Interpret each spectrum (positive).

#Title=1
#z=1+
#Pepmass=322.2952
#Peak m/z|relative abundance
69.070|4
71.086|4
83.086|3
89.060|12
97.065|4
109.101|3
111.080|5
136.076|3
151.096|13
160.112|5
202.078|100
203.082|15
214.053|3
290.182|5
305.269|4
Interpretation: Best ion formula, uncertain: C17H40NO4+. This ion alone may not settle the call. Some main peaks are unassigned, so the spectrum may be mixed. It comes off at 10.4 min.

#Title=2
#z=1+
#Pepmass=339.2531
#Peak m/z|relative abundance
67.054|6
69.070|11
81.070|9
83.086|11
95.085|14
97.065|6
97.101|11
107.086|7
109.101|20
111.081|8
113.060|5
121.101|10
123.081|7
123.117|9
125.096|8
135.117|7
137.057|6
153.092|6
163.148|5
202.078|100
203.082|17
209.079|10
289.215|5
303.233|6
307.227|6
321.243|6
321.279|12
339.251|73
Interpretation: Ion formula C20H35O4+; adduct and structure open. This ion alone may not settle the call. It comes off at 10.4 min.

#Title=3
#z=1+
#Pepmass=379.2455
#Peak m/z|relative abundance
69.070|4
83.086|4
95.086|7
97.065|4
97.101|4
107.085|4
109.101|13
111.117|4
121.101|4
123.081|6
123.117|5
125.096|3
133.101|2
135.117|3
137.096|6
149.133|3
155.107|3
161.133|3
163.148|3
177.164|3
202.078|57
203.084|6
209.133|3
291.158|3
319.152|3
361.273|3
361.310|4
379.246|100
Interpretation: Ion formula C20H36NaO5+; adduct and structure open. This ion alone may not settle the call. It comes off at 10.4 min.

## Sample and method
Listed for the study as a whole: Synechococcus, environmental samples
Acquired on: Orbitrap Exploris 480
Sample metadata: material: DOM extract with high algal extract (45 ug); method: Pos mode, MS2, Orbitrap Exploris 480, C18
Data set: DOM Interlab Ring Trial LCMS - Lab 26
Tags: LCMS, DOM, Algal, Interlab
Accession: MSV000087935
